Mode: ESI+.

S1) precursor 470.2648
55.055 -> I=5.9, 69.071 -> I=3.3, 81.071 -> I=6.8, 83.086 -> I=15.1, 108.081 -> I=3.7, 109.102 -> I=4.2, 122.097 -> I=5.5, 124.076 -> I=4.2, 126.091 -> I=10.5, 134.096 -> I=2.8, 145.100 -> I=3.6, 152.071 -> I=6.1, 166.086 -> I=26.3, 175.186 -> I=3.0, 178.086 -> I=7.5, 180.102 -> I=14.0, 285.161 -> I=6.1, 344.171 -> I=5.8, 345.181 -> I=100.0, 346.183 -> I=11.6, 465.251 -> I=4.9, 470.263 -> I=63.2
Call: Fragments with one fitting formula: 152.071 C8H10NO2+, 126.091 C7H12NO+, 122.097 C8H12N+, 83.086 C6H11+. Formula candidates: C26H36N3O5+ (score 0.36, explains 65%). Elutes at 309 s.

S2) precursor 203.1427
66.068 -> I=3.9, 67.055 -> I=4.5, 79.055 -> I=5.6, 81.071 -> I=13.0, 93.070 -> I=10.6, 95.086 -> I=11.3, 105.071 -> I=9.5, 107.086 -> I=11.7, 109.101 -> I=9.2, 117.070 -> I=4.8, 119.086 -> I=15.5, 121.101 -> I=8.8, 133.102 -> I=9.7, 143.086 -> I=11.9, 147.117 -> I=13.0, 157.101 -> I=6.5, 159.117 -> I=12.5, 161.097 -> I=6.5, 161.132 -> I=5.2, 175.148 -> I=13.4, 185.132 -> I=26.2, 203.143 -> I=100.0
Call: Losses from the precursor: H2O to 185.132, CO to 175.148, C3H6 to 161.097, C2H6O to 157.101. Fragments with one fitting formula: 159.117 C12H15+, 157.101 C12H13+, 147.117 C11H15+, 143.086 C11H11+, 133.102 C10H13+, 121.101 C9H13+, 119.086 C9H11+, 117.070 C9H9+, 109.101 C8H13+, 107.086 C8H11+, 105.071 C8H9+, 95.086 C7H11+, 93.070 C7H9+, 81.071 C6H9+. Elutes at 298 s.

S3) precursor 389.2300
81.070 -> I=7.9 C6H9+, 93.070 -> I=4.9 C7H9+, 95.086 -> I=8.6 C7H11+, 105.070 -> I=5.2 C8H9+, 107.086 -> I=6.3 C8H11+, 119.086 -> I=6.0 C9H11+, 121.102 -> I=5.5 C9H13+, 133.101 -> I=7.1 C10H13+, 135.117 -> I=4.2 C10H15+, 147.117 -> I=12.0 C11H15+, 157.101 -> I=5.8 C12H13+, 159.117 -> I=8.2 C12H15+, 169.086 -> I=4.8 C9H13O3+, 173.132 -> I=4.2 C13H17+, 187.148 -> I=5.1 C14H19+, 197.133 -> I=4.2 C15H17+, 199.149 -> I=4.4 C15H19+, 335.238 -> I=9.8, 353.248 -> I=19.2, 370.247 -> I=4.4, 371.258 -> I=17.2, 389.230 -> I=100.0 precursor
Call: Best ion formula, uncertain: C21H34NaO5+. Elutes at 229 s.
Structure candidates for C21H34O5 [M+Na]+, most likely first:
  Cortolone, CC12CCC(O)CC1CCC1C2C(=O)CC2(C)C1CCC2(O)C(O)CO (0.10)
  something else (0.90)

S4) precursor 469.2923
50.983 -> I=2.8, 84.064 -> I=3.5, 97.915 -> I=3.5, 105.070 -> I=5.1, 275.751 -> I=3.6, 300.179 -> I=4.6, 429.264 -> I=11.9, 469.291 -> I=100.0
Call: Best ion formula, uncertain: C27H42NaO5+. This ion alone may not settle the call. Elutes at 301 s.

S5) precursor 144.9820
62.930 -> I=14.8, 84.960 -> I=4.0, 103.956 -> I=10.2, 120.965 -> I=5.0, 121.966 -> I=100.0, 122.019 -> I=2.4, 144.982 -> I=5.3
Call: Reads as inorganic or metal-containing ion. Elutes at 459 s.

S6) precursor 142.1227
56.943 -> I=1.7, 56.966 -> I=0.8, 57.071 -> I=6.3 C4H9+, 58.066 -> I=2.1 C3H8N+, 69.071 -> I=5.2 C5H9+, 72.081 -> I=1.1, 72.938 -> I=5.5, 75.056 -> I=5.9, 84.081 -> I=1.2, 85.065 -> I=14.2 C5H9O+, 86.097 -> I=32.9 C5H12N+, 90.948 -> I=3.3, 108.959 -> I=1.1, 113.964 -> I=11.9, 114.092 -> I=6.1 C6H12NO+, 116.966 -> I=1.0, 120.024 -> I=1.4, 131.974 -> I=6.0, 132.102 -> I=0.9, 142.123 -> I=100.0 precursor
Call: Ion C8H16NO+, likely [M+H]+ of C8H15NO; structure open. Elutes at 32 s.

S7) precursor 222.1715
57.975 -> I=6.5, 58.066 -> I=5.7 C3H8N+, 70.066 -> I=6.5 C4H8N+, 72.068 -> I=4.6, 85.087 -> I=4.7, 111.083 -> I=5.7, 163.123 -> I=100.0 C10H15N2+, 199.998 -> I=5.5, 205.145 -> I=14.1 C11H17N4+, 222.172 -> I=47.4 precursor
Call: Ion C11H20N5+, likely [M+H]+ of C11H19N5; structure open. Elutes at 127 s.

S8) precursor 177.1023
56.966 -> I=3.1, 58.066 -> I=2.7, 119.050 -> I=8.1 C8H7O+, 120.081 -> I=100.0 C8H10N+, 121.084 -> I=5.6, 146.962 -> I=2.8, 149.109 -> I=2.4, 160.050 -> I=7.1, 172.943 -> I=5.3, 177.102 -> I=2.4 precursor
Call: Ion formula C10H13N2O+; adduct and structure open. A better scan would help confirm this. Elutes at 47 s.
Structure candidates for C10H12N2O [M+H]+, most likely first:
  2-amino-1-(2,3-dihydroindol-1-yl)ethanone, NCC(=O)N1CCc2ccccc21 (0.10)
  something else (0.90)

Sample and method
Sample origin: Rattus norvegicus
Instrument: Q Exactive
Extract: methanol-water methanol-water (1:1)
Latitude and longitude as deposited: 42.06 N, 87.67 W
Method: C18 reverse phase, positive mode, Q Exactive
Treatment: control diet
Strain: Sprague Dawley
Time: time point 4
Material: feces
Sleep: ad libitum
Title: ONR Primary - Stool and Plasma
Accession: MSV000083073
